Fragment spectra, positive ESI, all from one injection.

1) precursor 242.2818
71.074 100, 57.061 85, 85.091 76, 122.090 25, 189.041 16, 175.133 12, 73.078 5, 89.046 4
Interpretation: Ion formula C16H36N+; adduct and structure open. This scan alone may not settle the call. It comes off at 2.6 min.

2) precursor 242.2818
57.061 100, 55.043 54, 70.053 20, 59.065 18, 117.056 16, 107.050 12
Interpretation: Ion formula C16H36N+; adduct and structure open. This scan alone may not settle the call. Much of the strong signal is not assigned to this ion. It comes off at 2.6 min.

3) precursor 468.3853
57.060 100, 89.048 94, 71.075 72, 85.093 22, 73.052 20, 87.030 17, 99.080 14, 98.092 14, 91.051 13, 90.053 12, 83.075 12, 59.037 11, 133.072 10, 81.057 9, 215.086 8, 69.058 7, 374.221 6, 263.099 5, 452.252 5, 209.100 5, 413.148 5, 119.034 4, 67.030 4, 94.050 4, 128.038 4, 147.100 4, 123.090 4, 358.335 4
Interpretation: Ion formula C24H54NO7+; adduct and structure open. This scan alone may not settle the call. Much of the strong signal is not assigned to this ion. It comes off at 2.6 min.

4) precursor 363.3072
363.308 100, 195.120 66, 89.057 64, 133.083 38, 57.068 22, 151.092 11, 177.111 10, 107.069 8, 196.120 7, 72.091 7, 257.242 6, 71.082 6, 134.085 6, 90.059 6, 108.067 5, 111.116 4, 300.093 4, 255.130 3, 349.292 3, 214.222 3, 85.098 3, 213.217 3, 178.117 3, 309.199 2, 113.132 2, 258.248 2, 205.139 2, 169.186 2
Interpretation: Ion formula C20H43O5+; adduct and structure open. This scan alone may not settle the call. Much of the strong signal is not assigned to this ion. It comes off at 2.6 min.

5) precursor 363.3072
57.068 100 [C4H9+], 71.084 36 [C5H11+], 89.057 13, 85.102 11 [C6H13+], 55.053 10 [C4H7+], 69.066 9, 99.112 6, 58.069 6, 87.039 5, 77.036 4, 300.918 3, 86.091 2
Interpretation: [M+H]+ of C20H42O5; a weak lead is 3,6,9,12-Tetraoxatetracosan-1-ol, CCCCCCCCCCCCOCCOCCOCCOCCO or something close to it. Likely class: Organooxygen compounds. This scan alone may not settle the call. Estimated probability 0.55. It comes off at 2.6 min.
Chance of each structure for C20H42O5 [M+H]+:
- 3,6,9,12-Tetraoxatetracosan-1-ol, CCCCCCCCCCCCOCCOCCOCCOCCO: 0.29
- 2-[2-[2-[2-(6-ethyldecoxy)ethoxy]ethoxy]ethoxy]ethanol, CCCCC(CC)CCCCCOCCOCCOCCOCCO: 0.03
- 2-[2-[2-[2-(8-methylundecoxy)ethoxy]ethoxy]ethoxy]ethanol, CCCC(C)CCCCCCCOCCOCCOCCOCCO: 0.03
- 2-[2-[2-[2-(9-methylundecoxy)ethoxy]ethoxy]ethoxy]ethanol, CCC(C)CCCCCCCCOCCOCCOCCOCCO: 0.03
- 2-[2-[2-[2-(3-methylundecoxy)ethoxy]ethoxy]ethoxy]ethanol, CCCCCCCCC(C)CCOCCOCCOCCOCCO: 0.03
- none of these: 0.59

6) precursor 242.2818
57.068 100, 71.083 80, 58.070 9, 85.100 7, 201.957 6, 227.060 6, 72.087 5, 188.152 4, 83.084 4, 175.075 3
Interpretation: Ion formula C16H36N+; adduct and structure open. This scan alone may not settle the call. Much of the strong signal is not assigned to this ion. It comes off at 2.6 min.

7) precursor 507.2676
507.268 100 [C29H40NaO6+ (precursor)], 133.098 21, 89.059 16, 105.075 13, 360.185 13, 359.176 11, 233.156 9, 147.083 9, 79.056 8 [C6H7+], 149.052 8, 152.004 6, 145.100 6 [C11H13+], 96.009 6, 169.009 5 [C5H6NaO5+], 95.009 5 [C3H4NaO2+], 217.153 4 [C13H22NaO+], 335.196 3 [C21H28NaO2+], 370.093 3, 448.199 3, 479.237 1 [C27H36NaO6+ loss of C2H4]
Interpretation: Tentatively CCCc1ccc(C2OC(C(O)CO)C3OC(c4ccc(CCC)cc4)OC(CCC)C3O2)cc1 (C29H40O6, [M+Na]+). Estimated probability 0.56. It comes off at 2.7 min.
Chance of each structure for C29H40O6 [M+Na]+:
- CCCc1ccc(C2OC(C(O)CO)C3OC(c4ccc(CCC)cc4)OC(CCC)C3O2)cc1: 0.56
- none of these: 0.44

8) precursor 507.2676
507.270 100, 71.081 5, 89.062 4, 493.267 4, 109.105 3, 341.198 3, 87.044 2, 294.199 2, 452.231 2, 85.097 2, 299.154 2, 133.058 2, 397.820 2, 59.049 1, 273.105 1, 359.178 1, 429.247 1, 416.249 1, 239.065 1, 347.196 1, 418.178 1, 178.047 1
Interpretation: Best ion formula, uncertain: C29H40NaO6+. This ion alone may not settle the call. It comes off at 2.7 min.

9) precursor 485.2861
133.100 100 [C10H13+], 485.285 19 [C29H41O6+ (precursor)], 134.103 14, 154.088 7, 91.051 7, 171.105 5, 103.078 5, 187.099 4, 135.105 3, 133.994 3, 147.078 3, 188.073 3, 227.183 3, 437.755 3, 189.115 3, 413.130 2, 351.184 2
Interpretation: Tentatively CCCc1ccc(C2OC(C(O)CO)C3OC(c4ccc(CCC)cc4)OC(CCC)C3O2)cc1 (C29H40O6, [M+H]+). This scan alone may not settle the call. Estimated probability 0.52. It comes off at 2.7 min.
Chance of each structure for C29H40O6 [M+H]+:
- CCCc1ccc(C2OC(C(O)CO)C3OC(c4ccc(CCC)cc4)OC(CCC)C3O2)cc1: 0.52
- none of these: 0.48

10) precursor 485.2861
133.100 100 [C10H13+], 91.054 56 [C7H7+ benzyl/tropylium], 105.070 16 [C8H9+], 134.105 9, 69.068 8 [C5H9+], 69.034 7 [C4H5O+], 147.087 6, 85.030 6 [C4H5O2+], 121.063 6, 136.051 5, 65.036 4, 135.104 4, 284.809 4, 183.076 3, 63.022 3, 56.046 2, 103.052 2, 199.109 2, 254.149 2
Interpretation: Likely CCCc1ccc(C2OC(C(O)CO)C3OC(c4ccc(CCC)cc4)OC(CCC)C3O2)cc1 (C29H40O6, [M+H]+). Likely class: Benzene and substituted derivatives. Estimated probability 0.78. It comes off at 2.7 min.
Chance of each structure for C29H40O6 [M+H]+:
- CCCc1ccc(C2OC(C(O)CO)C3OC(c4ccc(CCC)cc4)OC(CCC)C3O2)cc1: 0.78
- none of these: 0.22

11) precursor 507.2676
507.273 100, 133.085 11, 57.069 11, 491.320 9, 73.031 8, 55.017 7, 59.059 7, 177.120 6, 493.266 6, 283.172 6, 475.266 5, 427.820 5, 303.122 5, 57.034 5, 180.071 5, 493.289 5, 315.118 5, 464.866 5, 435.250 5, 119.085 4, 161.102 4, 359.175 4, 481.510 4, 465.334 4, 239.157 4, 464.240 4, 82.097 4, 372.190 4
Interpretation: Best ion formula, uncertain: C29H40NaO6+. This scan alone may not settle the call. It comes off at 2.7 min.

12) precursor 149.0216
65.038 100 [C5H5+ loss of C3O3], 77.037 20, 65.021 14, 66.040 12, 68.013 10, 74.017 9, 51.024 5 [C4H3+ loss of C4H2O3], 79.056 5, 103.057 4
Interpretation: Best ion formula, uncertain: C8H5O3+. This scan alone may not settle the call. Estimated probability 0.84. It comes off at 2.8 min.

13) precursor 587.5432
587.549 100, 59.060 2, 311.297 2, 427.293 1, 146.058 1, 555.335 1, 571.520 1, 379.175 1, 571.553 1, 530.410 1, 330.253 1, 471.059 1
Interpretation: Ion formula C36H72N2NaO2+; adduct and structure open. This ion alone may not settle the call. It comes off at 2.8 min.

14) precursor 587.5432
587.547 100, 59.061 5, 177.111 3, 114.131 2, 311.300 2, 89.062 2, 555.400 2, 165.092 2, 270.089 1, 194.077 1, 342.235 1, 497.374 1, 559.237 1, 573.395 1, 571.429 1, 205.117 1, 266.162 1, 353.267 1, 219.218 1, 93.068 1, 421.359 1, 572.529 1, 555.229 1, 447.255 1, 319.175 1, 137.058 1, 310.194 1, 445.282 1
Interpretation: Ion formula C36H72N2NaO2+; adduct and structure open. This ion alone may not settle the call. It comes off at 2.8 min.

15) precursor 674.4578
545.307 100 [C31H45O8+], 674.458 93 [C39H64NO8+ (precursor)], 601.367 69 [C35H53O8+ loss of C4H11N], 546.305 49 [C30H44NO8+], 602.370 42 [C34H52NO8+ loss of C5H12], 546.330 28, 600.349 27, 489.237 27, 584.360 20, 548.334 19, 471.238 18, 618.376 17, 547.313 17, 562.290 15, 659.443 13, 658.455 12, 415.165 12, 619.358 12, 667.945 11, 395.236 11, 324.184 10, 658.429 9 [C38H60NO8+ loss of CH4], 640.423 9 [C38H58NO7+ loss of CH6O], 657.435 9 [C39H61O8+ loss of NH3], 323.182 9 [C18H27O5+], 380.171 8 [C19H26NO7+], 396.249 8, 527.293 7
Interpretation: Best ion formula, uncertain: C39H64NO8+. This scan alone may not settle the call. Estimated probability 0.76. It comes off at 2.8 min.

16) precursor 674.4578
267.123 100 [C14H19O5+], 323.186 55 [C18H27O5+], 107.047 23, 268.131 23 [C17H18NO2+], 415.174 16, 527.303 15, 324.201 15 [C14H30NO7+], 348.222 14, 220.173 13, 59.059 13, 143.066 12, 545.292 11, 60.046 11, 148.108 10, 101.056 10, 167.108 9 [C10H15O2+], 379.235 9, 163.114 9, 83.053 9, 219.173 9 [C15H23O+], 138.053 9, 396.241 8 [C21H34NO6+], 472.235 8, 325.193 8, 592.159 7, 242.277 7, 261.186 7 [C17H25O2+], 471.237 6
Interpretation: Ion formula C39H64NO8+; adduct and structure open. Likely class: Benzene and substituted derivatives. This scan alone may not settle the call. Estimated probability 0.92. It comes off at 2.8 min.

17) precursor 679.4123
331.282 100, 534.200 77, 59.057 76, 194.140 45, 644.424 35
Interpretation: Best ion formula, uncertain: C39H60NaO8+. This ion alone may not settle the call. It comes off at 2.8 min.

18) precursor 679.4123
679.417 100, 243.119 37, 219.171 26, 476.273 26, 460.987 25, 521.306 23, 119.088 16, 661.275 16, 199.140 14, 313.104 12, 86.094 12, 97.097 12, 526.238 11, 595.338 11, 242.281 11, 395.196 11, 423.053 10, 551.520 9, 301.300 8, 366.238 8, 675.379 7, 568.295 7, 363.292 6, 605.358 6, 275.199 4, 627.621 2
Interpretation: Best ion formula, uncertain: C39H60NaO8+. This ion alone may not settle the call. It comes off at 2.8 min.

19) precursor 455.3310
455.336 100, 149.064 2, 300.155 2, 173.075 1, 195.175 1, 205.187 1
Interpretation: Best ion formula, uncertain: C24H48NaO6+. This scan alone may not settle the call. It comes off at 2.8 min.

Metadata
Sample origin: Antarctic bacteria
Instrument: Agilent QTOF
Treatment: untreated control
Medium: CGA
Dataset: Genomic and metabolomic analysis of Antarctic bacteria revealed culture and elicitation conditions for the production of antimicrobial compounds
